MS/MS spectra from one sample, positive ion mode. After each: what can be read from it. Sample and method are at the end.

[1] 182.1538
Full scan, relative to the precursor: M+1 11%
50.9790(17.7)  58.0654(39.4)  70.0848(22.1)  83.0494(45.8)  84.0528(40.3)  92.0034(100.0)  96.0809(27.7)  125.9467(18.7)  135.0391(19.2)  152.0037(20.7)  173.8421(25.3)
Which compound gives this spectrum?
Composition C11H20NO+; not identified further. Some main peaks are unassigned, so the spectrum may be mixed. Elutes at 336 s. Collision energy 53.

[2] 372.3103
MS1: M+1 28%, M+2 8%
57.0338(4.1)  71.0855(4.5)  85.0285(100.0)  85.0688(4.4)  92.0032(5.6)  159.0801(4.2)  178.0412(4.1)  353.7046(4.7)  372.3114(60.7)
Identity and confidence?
Best ion formula, uncertain: C21H42NO4+. Likely class: Fatty Acyls. Elutes at 338 s. Collision energy 53.
Assigned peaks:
- 372.3114 C21H42NO4+ (precursor)
- 159.0801 C11H11O+
- 85.0285 C4H5O2+
- 71.0855 C5H11+
- 57.0338 C3H5O+

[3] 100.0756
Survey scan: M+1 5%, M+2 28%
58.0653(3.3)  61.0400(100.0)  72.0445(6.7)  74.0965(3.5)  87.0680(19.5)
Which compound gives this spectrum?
Composition C5H10NO+; not identified further. Some main peaks are unassigned, so the spectrum may be mixed. Elutes at 339 s. Collision energy 53.

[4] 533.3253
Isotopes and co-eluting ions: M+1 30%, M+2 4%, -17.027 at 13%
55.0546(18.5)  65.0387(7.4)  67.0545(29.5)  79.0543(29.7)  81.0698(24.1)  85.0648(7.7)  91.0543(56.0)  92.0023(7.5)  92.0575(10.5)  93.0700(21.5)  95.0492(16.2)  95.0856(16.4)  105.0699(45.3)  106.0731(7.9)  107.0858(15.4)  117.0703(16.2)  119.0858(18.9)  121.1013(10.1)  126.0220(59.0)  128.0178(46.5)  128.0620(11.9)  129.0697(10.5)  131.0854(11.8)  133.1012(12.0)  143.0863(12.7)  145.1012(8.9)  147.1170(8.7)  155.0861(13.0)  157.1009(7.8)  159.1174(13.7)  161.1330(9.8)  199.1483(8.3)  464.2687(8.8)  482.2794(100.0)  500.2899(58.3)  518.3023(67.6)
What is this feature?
Best ion formula, uncertain: C26H49N2O7S+. Elutes at 342 s. Collision energy 53.
Assigned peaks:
- 518.3023 C25H46N2O7S+•
- 464.2687 C22H42NO7S+ (loss of C4H7N)
- 199.1483 C15H19+
- 161.1330 C12H17+
- 159.1174 C12H15+
- 157.1009 C12H13+
- 155.0861 C12H11+
- 147.1170 C11H15+
- 145.1012 C11H13+
- 143.0863 C11H11+
- 133.1012 C10H13+
- 131.0854 C10H11+
- 129.0697 C10H9+
- 128.0620 C10H8+•
- 126.0220 C2H8NO3S+
- 121.1013 C9H13+
- 119.0858 C9H11+
- 117.0703 C9H9+
- 107.0858 C8H11+
- 105.0699 C8H9+
- 95.0856 C7H11+
- 95.0492 C6H7O+
- 93.0700 C7H9+
- 91.0543 C7H7+
- 85.0648 C5H9O+
- 81.0698 C6H9+
- 79.0543 C6H7+
- 67.0545 C5H7+
- 65.0387 C5H5+
- 55.0546 C4H7+

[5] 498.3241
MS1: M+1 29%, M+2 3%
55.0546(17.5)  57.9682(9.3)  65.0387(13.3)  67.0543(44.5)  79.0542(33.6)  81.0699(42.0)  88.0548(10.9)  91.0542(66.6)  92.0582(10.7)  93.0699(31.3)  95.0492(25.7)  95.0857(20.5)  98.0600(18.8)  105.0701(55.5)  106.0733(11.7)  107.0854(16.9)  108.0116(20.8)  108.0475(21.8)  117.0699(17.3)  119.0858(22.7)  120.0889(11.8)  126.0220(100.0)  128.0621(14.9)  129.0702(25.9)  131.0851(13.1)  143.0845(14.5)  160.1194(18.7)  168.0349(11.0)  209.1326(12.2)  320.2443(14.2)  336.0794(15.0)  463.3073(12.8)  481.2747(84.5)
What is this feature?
Small ions: 129.0702 C10H9+, 119.0858 C9H11+, 117.0699 C9H9+, 107.0854 C8H11+, 105.0701 C8H9+, 98.0600 C5H8NO+, 95.0857 C7H11+, 95.0492 C6H7O+, 93.0699 C7H9+, 91.0542 C7H7+, 81.0699 C6H9+, 79.0542 C6H7+, 67.0543 C5H7+, 65.0387 C5H5+, 55.0546 C4H7+. No confident formula. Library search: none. Elutes at 342 s. Collision energy 53.

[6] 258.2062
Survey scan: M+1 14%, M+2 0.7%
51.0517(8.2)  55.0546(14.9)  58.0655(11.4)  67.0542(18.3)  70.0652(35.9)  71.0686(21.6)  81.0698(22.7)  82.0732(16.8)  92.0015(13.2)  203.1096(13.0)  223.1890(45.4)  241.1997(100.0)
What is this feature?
Composition C14H28NO3+; not identified further. This scan alone may not settle the call. Some main peaks are unassigned, so the spectrum may be mixed. Elutes at 345 s. Collision energy 53.

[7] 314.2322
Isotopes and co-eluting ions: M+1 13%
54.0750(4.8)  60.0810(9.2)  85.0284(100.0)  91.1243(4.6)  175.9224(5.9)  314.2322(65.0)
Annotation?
Best ion formula, uncertain: C17H32NO4+. Likely class: Fatty Acyls. Elutes at 346 s. Collision energy 53.
Assigned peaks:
- 314.2322 C17H32NO4+ (precursor)
- 85.0284 C4H5O2+
- 60.0810 C3H10N+

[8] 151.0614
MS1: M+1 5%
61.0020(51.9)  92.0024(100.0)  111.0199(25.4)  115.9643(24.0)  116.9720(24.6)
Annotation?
Best ion formula, uncertain: C6H7N4O+. Some main peaks are unassigned, so the spectrum may be mixed. Elutes at 349 s. Collision energy 53.

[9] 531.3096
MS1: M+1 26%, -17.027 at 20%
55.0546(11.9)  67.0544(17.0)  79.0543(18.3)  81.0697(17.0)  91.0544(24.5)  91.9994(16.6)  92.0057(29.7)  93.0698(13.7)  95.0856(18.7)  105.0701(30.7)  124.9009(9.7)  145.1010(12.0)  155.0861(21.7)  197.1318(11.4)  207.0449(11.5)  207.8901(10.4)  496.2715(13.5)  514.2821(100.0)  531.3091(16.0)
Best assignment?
Best ion formula, uncertain: C26H47N2O7S+. This ion alone may not settle the call. Elutes at 349 s. Collision energy 53.
Assigned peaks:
- 531.3091 C26H47N2O7S+ (precursor)
- 197.1318 C15H17+
- 155.0861 C12H11+
- 145.1010 C11H13+
- 105.0701 C8H9+
- 95.0856 C7H11+
- 93.0698 C7H9+
- 91.0544 C7H7+
- 81.0697 C6H9+
- 79.0543 C6H7+
- 67.0544 C5H7+
- 55.0546 C4H7+

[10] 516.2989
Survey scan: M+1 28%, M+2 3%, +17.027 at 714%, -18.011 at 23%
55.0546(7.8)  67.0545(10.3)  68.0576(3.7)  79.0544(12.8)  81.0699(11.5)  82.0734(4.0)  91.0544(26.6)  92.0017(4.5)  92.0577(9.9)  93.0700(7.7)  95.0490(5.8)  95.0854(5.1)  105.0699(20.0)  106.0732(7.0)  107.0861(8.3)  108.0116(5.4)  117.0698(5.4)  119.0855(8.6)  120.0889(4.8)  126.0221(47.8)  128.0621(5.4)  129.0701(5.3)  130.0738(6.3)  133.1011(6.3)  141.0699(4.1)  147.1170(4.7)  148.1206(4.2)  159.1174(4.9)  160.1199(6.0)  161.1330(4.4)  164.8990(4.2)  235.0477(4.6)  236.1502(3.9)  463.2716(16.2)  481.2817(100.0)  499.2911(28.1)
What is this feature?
Composition C26H46NO7S+; not identified further. Likely class: Steroids and steroid derivatives. Elutes at 352 s. Collision energy 53.
Assigned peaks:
- 463.2716 C23H43O7S+ (loss of C3H3N)
- 161.1330 C12H17+
- 159.1174 C12H15+
- 147.1170 C11H15+
- 141.0699 C11H9+
- 133.1011 C10H13+
- 129.0701 C10H9+
- 126.0221 C2H8NO3S+
- 119.0855 C9H11+
- 117.0698 C9H9+
- 108.0116 C2H6NO2S+
- 107.0861 C8H11+
- 105.0699 C8H9+
- 95.0854 C7H11+
- 95.0490 C6H7O+
- 93.0700 C7H9+
- 91.0544 C7H7+
- 81.0699 C6H9+
- 79.0544 C6H7+
- 67.0545 C5H7+
- 55.0546 C4H7+

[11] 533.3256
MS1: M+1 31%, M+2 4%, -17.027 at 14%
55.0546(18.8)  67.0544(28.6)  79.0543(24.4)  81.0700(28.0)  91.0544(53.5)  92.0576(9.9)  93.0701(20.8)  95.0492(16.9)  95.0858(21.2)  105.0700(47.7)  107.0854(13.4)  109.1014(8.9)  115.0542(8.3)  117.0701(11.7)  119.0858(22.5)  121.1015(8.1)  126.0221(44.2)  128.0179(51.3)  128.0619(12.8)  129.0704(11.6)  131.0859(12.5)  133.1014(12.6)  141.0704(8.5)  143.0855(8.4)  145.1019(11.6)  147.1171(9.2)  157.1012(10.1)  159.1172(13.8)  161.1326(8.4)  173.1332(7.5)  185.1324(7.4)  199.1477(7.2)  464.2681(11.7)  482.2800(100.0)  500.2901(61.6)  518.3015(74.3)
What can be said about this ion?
[M+NH4]+ of C26H45NO7S; a weak lead is Taurocholic acid, CC(CCC(=O)NCCS(=O)(=O)O)C1CCC2C3C(O)CC4CC(O)CCC4(C)C3CC(O)C12C or something close to it. Elutes at 352 s. Collision energy 53.
Assigned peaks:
- 518.3015 C25H46N2O7S+•
- 482.2800 C25H42N2O5S+•
- 464.2681 C22H42NO7S+ (loss of C4H7N)
- 199.1477 C15H19+
- 185.1324 C14H17+
- 173.1332 C13H17+
- 161.1326 C12H17+
- 159.1172 C12H15+
- 157.1012 C12H13+
- 147.1171 C11H15+
- 145.1019 C11H13+
- 143.0855 C11H11+
- 141.0704 C11H9+
- 133.1014 C10H13+
- 131.0859 C10H11+
- 129.0704 C10H9+
- 128.0619 C10H8+•
- 126.0221 C2H8NO3S+
- 121.1015 C9H13+
- 119.0858 C9H11+
- 117.0701 C9H9+
- 115.0542 C9H7+
- 109.1014 C8H13+
- 107.0854 C8H11+
- 105.0700 C8H9+
- 95.0858 C7H11+
- 95.0492 C6H7O+
- 93.0701 C7H9+
- 91.0544 C7H7+
- 81.0700 C6H9+
- 79.0543 C6H7+
- 67.0544 C5H7+
- 55.0546 C4H7+

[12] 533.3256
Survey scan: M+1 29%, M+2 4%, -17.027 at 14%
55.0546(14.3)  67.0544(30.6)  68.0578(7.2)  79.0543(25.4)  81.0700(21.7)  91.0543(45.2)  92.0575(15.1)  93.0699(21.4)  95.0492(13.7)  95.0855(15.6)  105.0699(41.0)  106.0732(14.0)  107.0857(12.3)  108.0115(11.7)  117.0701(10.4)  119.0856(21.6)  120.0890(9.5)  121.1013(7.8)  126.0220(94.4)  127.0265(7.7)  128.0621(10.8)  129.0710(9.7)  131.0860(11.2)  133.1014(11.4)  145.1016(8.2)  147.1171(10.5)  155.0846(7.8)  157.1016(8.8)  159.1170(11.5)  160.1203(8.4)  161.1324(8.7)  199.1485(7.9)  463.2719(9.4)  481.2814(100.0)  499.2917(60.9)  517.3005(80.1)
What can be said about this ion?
Best ion formula, uncertain: C26H49N2O7S+. Elutes at 355 s. Collision energy 53.
Assigned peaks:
- 463.2719 C23H43O7S+ (loss of C3H6N2)
- 199.1485 C15H19+
- 161.1324 C12H17+
- 159.1170 C12H15+
- 157.1016 C12H13+
- 147.1171 C11H15+
- 145.1016 C11H13+
- 133.1014 C10H13+
- 131.0860 C10H11+
- 129.0710 C10H9+
- 128.0621 C10H8+•
- 126.0220 C2H8NO3S+
- 121.1013 C9H13+
- 119.0856 C9H11+
- 117.0701 C9H9+
- 108.0115 C2H6NO2S+
- 107.0857 C8H11+
- 105.0699 C8H9+
- 95.0855 C7H11+
- 95.0492 C6H7O+
- 93.0699 C7H9+
- 91.0543 C7H7+
- 81.0700 C6H9+
- 79.0543 C6H7+
- 67.0544 C5H7+
- 55.0546 C4H7+

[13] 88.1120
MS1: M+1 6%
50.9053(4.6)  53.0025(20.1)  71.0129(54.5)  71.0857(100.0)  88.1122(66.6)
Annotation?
Composition C5H14N+; not identified further. Likely class: Organonitrogen compounds. This scan alone may not settle the call. Elutes at 355 s. Collision energy 53.
Assigned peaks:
- 88.1122 C5H14N+ (precursor)
- 71.0857 C5H11+ (loss of NH3)

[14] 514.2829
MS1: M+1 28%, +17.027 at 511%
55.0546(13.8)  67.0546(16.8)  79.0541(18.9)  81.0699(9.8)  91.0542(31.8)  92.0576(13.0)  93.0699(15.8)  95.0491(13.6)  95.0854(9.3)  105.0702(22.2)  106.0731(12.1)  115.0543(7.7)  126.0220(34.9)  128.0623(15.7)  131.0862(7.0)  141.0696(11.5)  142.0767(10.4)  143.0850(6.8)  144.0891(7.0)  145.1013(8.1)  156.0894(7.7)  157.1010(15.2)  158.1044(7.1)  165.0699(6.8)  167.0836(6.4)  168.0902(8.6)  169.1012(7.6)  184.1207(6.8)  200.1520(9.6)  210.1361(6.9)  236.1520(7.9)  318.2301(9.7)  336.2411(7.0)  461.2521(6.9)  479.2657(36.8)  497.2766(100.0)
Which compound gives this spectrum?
Best ion formula, uncertain: C26H44NO7S+. This scan alone may not settle the call. Elutes at 355 s. Collision energy 53.
Assigned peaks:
- 169.1012 C13H13+
- 165.0699 C13H9+
- 157.1010 C12H13+
- 145.1013 C11H13+
- 143.0850 C11H11+
- 141.0696 C11H9+
- 131.0862 C10H11+
- 128.0623 C10H8+•
- 126.0220 C2H8NO3S+
- 115.0543 C9H7+
- 105.0702 C8H9+
- 95.0854 C7H11+
- 95.0491 C6H7O+
- 93.0699 C7H9+
- 91.0542 C7H7+
- 81.0699 C6H9+
- 79.0541 C6H7+
- 67.0546 C5H7+
- 55.0546 C4H7+

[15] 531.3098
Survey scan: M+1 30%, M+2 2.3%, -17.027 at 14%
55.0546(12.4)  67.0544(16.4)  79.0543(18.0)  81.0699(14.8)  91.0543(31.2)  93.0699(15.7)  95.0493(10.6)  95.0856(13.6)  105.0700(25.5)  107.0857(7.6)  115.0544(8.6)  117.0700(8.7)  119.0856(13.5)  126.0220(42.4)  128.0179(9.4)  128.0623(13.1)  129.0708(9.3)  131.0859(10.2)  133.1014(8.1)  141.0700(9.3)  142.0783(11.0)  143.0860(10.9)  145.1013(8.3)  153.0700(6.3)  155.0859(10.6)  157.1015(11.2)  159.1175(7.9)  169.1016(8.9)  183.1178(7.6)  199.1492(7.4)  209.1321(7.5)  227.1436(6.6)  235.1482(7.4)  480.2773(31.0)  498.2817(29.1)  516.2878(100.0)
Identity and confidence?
Best ion formula, uncertain: C26H47N2O7S+. This ion alone may not settle the call. Elutes at 358 s. Collision energy 53.
Assigned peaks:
- 516.2878 C25H44N2O7S+•
- 227.1436 C16H19O+
- 199.1492 C15H19+
- 183.1178 C14H15+
- 169.1016 C13H13+
- 159.1175 C12H15+
- 157.1015 C12H13+
- 155.0859 C12H11+
- 145.1013 C11H13+
- 143.0860 C11H11+
- 142.0783 C11H10+•
- 141.0700 C11H9+
- 133.1014 C10H13+
- 131.0859 C10H11+
- 129.0708 C10H9+
- 128.0623 C10H8+•
- 126.0220 C2H8NO3S+
- 119.0856 C9H11+
- 117.0700 C9H9+
- 115.0544 C9H7+
- 107.0857 C8H11+
- 105.0700 C8H9+
- 95.0856 C7H11+
- 95.0493 C6H7O+
- 93.0699 C7H9+
- 91.0543 C7H7+
- 81.0699 C6H9+
- 79.0543 C6H7+
- 67.0544 C5H7+
- 55.0546 C4H7+

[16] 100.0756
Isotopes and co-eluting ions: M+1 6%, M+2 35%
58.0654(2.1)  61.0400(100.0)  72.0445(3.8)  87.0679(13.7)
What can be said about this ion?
Composition C5H10NO+; not identified further. Some main peaks are unassigned, so the spectrum may be mixed. Elutes at 362 s. Collision energy 53.

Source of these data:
Source: Mus musculus
Acquired on: Thermo Q Exactive Orbitrap
Study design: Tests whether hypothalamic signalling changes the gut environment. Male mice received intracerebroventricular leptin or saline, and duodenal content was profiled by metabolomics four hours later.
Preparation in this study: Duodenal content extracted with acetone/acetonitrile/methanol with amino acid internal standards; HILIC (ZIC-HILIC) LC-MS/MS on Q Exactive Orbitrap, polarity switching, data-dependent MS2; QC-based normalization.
Sample: time: 4 h after injection; dose: 3 µg per mouse; material: duodenum intestinal content; treatment: intracerebroventricular leptin
Dataset: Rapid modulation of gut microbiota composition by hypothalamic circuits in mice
